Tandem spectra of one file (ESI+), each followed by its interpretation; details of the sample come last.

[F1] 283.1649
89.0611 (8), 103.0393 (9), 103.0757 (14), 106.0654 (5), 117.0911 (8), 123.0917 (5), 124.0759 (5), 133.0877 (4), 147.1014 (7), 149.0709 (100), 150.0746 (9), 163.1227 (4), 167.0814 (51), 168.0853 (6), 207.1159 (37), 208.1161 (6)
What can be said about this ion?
Best ion formula, uncertain: C14H23N2O4+. (p = 0.53). Observed at 1.9 min.
Assigned peaks: m/z 103.0393 C4H7O3+ (loss of C10H16N2O); m/z 103.0757 C5H11O2+ (loss of C9H12N2O2); m/z 106.0654 C7H8N+ (loss of C7H15NO4); m/z 117.0911 C6H13O2+ (loss of C8H10N2O2); m/z 123.0917 C7H11N2+ (loss of C7H12O4); m/z 124.0759 C7H10NO+ (loss of C7H13NO3); m/z 147.1014 C7H15O3+ (loss of C7H8N2O); m/z 149.0709 C8H9N2O+ (loss of C6H14O3); m/z 163.1227 C10H15N2+ (loss of C4H8O4); m/z 167.0814 C8H11N2O2+ (loss of C6H12O2)

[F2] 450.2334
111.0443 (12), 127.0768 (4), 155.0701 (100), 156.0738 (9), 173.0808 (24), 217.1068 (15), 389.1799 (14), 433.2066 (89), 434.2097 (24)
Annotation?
[M+NH4]+ of C20H32O10, probably 1,4,7,14,17,20-hexaoxacyclohexacosane-8,13,21,26-tetrone, O=C1CCCCC(=O)OCCOCCOC(=O)CCCCC(=O)OCCOCCO1. Class: Carboxylic acids and derivatives. (p = 0.74). Observed at 1.9 min.
Assigned peaks: m/z 111.0443 C6H7O2+; m/z 127.0768 C7H11O2+; m/z 173.0808 C8H13O4+; m/z 217.1068 C10H17O5+; m/z 389.1799 C18H29O9+ (loss of C2H7NO); m/z 433.2066 C20H33O10+ (loss of NH3)
Structure candidates for C20H32O10 [M+NH4]+, most likely first: 1,4,7,14,17,20-hexaoxacyclohexacosane-8,13,21,26-tetrone, O=C1CCCCC(=O)OCCOCCOC(=O)CCCCC(=O)OCCOCCO1 74%; other 26%

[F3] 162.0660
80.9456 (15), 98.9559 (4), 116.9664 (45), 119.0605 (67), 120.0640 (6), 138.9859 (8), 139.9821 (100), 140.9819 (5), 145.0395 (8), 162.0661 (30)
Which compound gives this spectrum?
Likely formula C8H7N3O ([M+H]+, ion C8H8N3O+). Much of the strong signal is not assigned to this ion. Observed at 1.9 min.

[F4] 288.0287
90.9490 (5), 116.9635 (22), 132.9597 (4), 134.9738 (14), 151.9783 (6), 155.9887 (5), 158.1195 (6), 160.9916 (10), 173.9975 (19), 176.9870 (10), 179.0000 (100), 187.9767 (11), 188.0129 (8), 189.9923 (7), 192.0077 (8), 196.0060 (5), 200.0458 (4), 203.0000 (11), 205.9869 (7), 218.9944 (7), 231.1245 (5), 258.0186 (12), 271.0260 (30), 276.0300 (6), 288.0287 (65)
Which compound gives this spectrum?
Likely iron adduct ion: FeC10H16O6+. (p = 0.79). Observed at 1.9 min.

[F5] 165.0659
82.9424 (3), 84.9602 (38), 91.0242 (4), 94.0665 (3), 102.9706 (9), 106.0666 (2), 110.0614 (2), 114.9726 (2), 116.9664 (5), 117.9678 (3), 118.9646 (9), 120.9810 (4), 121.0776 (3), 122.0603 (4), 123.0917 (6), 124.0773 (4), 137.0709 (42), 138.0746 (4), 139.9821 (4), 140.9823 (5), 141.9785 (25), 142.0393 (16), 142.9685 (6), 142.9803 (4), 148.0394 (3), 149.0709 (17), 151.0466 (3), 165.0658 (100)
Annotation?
Best ion formula, uncertain: C8H9N2O2+. Observed at 1.9 min.

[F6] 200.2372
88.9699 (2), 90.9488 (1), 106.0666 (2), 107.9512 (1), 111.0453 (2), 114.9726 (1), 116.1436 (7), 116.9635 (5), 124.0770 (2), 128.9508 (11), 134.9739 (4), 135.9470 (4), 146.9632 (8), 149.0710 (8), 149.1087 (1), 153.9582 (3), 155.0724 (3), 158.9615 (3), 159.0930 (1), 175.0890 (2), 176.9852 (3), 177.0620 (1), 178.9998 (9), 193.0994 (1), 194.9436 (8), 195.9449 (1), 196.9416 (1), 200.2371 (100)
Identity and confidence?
Best ion formula, uncertain: C13H30N+. Observed at 1.9 min.

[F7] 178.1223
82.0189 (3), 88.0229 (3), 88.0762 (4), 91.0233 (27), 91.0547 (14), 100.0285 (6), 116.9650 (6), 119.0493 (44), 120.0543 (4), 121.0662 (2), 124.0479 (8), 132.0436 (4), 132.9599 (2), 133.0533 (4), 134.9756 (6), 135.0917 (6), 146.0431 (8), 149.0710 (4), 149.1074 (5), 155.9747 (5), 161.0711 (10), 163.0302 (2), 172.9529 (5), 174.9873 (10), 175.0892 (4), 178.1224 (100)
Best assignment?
Ion formula C11H16NO+; adduct and structure open. This scan alone may not settle the call. Observed at 1.9 min.

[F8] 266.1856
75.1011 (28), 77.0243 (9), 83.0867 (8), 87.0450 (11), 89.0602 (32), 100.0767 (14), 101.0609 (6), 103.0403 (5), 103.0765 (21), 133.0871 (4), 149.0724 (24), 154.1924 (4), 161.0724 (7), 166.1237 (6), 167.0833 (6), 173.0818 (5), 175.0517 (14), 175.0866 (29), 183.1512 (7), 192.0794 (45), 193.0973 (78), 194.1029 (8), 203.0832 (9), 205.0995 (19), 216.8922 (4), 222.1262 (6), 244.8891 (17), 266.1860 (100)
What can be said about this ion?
Ion formula C14H24N3O2+; adduct and structure open. This scan alone may not settle the call. (p = 0.96). Observed at 1.9 min.
Assigned peaks: m/z 83.0867 C6H11+ (loss of C8H13N3O2); m/z 87.0450 C4H7O2+ (loss of C10H17N3); m/z 100.0767 C5H10NO+ (loss of C9H14N2O); m/z 101.0609 C5H9O2+ (loss of C9H15N3); m/z 103.0765 C5H11O2+ (loss of C9H13N3); m/z 149.0724 C8H9N2O+ (loss of C6H15NO); m/z 166.1237 C10H16NO+ (loss of C4H8N2O); m/z 167.0833 C8H11N2O2+ (loss of C6H13N); m/z 183.1512 C10H19N2O+ (loss of C4H5NO); m/z 193.0973 C10H13N2O2+ (loss of C4H11N); m/z 222.1262 C11H16N3O2+ (loss of C3H8); m/z 266.1860 precursor

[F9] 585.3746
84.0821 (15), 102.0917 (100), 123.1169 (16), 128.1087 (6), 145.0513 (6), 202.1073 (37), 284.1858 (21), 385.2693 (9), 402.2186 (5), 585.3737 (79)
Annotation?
Best ion formula, uncertain: C30H53N2O9+. (p = 0.69). Observed at 1.9 min.
Assigned peaks: m/z 84.0821 C5H10N+; m/z 102.0917 C5H12NO+; m/z 123.1169 C9H15+; m/z 128.1087 C7H14NO+; m/z 145.0513 C6H9O4+; m/z 202.1073 C9H16NO4+; m/z 284.1858 C15H26NO4+; m/z 385.2693 C20H37N2O5+; m/z 585.3737 precursor
Structure candidates for C30H52N2O9 [M+H]+, most likely first: CC1(C)CC(OC(=O)CCC(=O)OC2CC(C)(C)N(CCOC(=O)CCC(=O)O)C(C)(C)C2)CC(C)(C)N1CCO (in silico) 10%; other 90%

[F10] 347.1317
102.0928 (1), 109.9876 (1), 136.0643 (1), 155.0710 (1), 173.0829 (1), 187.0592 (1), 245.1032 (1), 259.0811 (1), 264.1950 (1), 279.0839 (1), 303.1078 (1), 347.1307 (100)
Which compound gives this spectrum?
Best ion formula, uncertain: C14H20N4NaO5+. Another ion of the same compound would help confirm this. (p = 0.78). Observed at 2.0 min.
Assigned peaks: m/z 102.0928 C5H12NO+; m/z 109.9876 C4NO3+; m/z 347.1307 precursor

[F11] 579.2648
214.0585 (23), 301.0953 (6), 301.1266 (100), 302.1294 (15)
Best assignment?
Likely formula C13H18N4O3 ([2M+Na]+, ion C26H36N8NaO6+). Another ion of the same compound would help confirm this. (p = 0.82). Observed at 2.0 min.

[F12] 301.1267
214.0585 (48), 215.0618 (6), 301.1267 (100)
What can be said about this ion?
Likely formula C13H18N4O3 ([M+Na]+, ion C13H18N4NaO3+). Another ion of the same compound would help confirm this. (p = 0.82). Observed at 2.0 min.
Assigned peaks: m/z 214.0585 C9H9N3NaO2+ (loss of C4H9NO); m/z 301.1267 precursor

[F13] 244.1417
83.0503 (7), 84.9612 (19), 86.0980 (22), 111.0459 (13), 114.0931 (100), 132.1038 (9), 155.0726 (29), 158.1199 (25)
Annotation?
Fragments with one fitting formula: 114.0931 C6H12NO+, 86.0980 C5H12N+. No formula scored well. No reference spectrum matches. Observed at 2.0 min.

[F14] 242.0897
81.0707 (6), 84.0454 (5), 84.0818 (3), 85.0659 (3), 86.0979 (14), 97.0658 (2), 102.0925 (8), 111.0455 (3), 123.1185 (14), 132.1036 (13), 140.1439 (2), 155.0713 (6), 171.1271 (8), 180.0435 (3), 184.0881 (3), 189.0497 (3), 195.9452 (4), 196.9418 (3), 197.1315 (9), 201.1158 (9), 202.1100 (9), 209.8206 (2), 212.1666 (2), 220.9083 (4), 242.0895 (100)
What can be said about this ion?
Best ion formula, uncertain: C11H13N3NaO2+. Another ion of the same compound would help confirm this. Observed at 2.0 min.

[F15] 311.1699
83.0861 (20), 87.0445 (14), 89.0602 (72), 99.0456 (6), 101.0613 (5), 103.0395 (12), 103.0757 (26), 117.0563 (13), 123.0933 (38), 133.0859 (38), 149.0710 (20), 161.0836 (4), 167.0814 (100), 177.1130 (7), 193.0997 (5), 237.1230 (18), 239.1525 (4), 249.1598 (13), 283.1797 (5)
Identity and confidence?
Best ion formula, uncertain: C13H27O8+. (p = 0.69). Observed at 2.0 min.
Assigned peaks: m/z 83.0861 C6H11+; m/z 87.0445 C4H7O2+; m/z 89.0602 C4H9O2+; m/z 99.0456 C5H7O2+; m/z 101.0613 C5H9O2+; m/z 103.0395 C4H7O3+; m/z 103.0757 C5H11O2+; m/z 117.0563 C5H9O3+ (loss of C8H18O5); m/z 177.1130 C8H17O4+ (loss of C5H10O4)

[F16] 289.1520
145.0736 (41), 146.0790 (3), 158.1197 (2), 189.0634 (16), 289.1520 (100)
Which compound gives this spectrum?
Best ion formula, uncertain: C14H22N2NaO3+. (p = 0.69). Observed at 2.0 min.
Assigned peaks: m/z 145.0736 C7H10N2Na+ (loss of C7H12O3); m/z 189.0634 C8H10N2NaO2+ (loss of C6H12O); m/z 289.1520 precursor

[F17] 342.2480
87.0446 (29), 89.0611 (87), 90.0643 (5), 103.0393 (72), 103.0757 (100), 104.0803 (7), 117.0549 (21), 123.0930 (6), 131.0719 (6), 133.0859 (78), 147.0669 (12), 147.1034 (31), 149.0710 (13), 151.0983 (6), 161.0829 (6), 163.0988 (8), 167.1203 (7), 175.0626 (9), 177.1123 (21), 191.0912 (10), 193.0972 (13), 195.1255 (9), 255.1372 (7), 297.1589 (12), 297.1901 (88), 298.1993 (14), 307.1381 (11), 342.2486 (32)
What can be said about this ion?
Best ion formula, uncertain: C15H36NO7+. This scan alone may not settle the call. (p = 0.69). Observed at 2.0 min.
Assigned peaks: m/z 87.0446 C4H7O2+; m/z 89.0611 C4H9O2+; m/z 103.0393 C4H7O3+; m/z 103.0757 C5H11O2+; m/z 117.0549 C5H9O3+; m/z 131.0719 C6H11O3+; m/z 147.0669 C6H11O4+ (loss of C9H25NO3); m/z 147.1034 C7H15O3+ (loss of C8H21NO4); m/z 151.0983 C6H15O4+ (loss of C9H21NO3); m/z 161.0829 C7H13O4+ (loss of C8H23NO3); m/z 177.1123 C8H17O4+ (loss of C7H19NO3); m/z 297.1901 C13H29O7+ (loss of C2H7N); m/z 342.2486 precursor

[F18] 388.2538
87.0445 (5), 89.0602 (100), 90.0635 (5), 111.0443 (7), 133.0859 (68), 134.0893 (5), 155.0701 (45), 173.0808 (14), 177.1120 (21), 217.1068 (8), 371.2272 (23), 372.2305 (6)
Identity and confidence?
[M+NH4]+ of C16H34O9; best candidate, uncertain: Octaethylene glycol, OCCOCCOCCOCCOCCOCCOCCOCCO. Class: Organooxygen compounds. (p = 0.54). Observed at 2.1 min.
Assigned peaks: m/z 87.0445 C4H7O2+; m/z 89.0602 C4H9O2+; m/z 111.0443 C6H7O2+; m/z 173.0808 C8H13O4+; m/z 177.1120 C8H17O4+; m/z 371.2272 C16H35O9+ (loss of NH3)
Structure candidates for C16H34O9 [M+NH4]+, most likely first: Octaethylene glycol, OCCOCCOCCOCCOCCOCCOCCOCCO 54%; other 46%

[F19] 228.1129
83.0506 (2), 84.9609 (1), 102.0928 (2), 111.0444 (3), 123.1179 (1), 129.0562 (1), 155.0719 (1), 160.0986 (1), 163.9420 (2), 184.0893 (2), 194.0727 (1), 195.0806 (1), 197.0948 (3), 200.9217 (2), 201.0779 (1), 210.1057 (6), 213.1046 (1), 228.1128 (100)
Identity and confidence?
Best ion formula, uncertain: C13H14N3O+. This scan alone may not settle the call. Observed at 2.1 min.

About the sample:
Sample origin: Homo sapiens
Mass spectrometer: Q Exactive
Study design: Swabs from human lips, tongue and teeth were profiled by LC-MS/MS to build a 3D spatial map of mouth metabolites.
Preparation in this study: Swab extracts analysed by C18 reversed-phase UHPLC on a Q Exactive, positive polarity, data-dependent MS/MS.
Method: C18 RP-UHPLC, Q Exactive, positive mode
Material: mouth swab
Title: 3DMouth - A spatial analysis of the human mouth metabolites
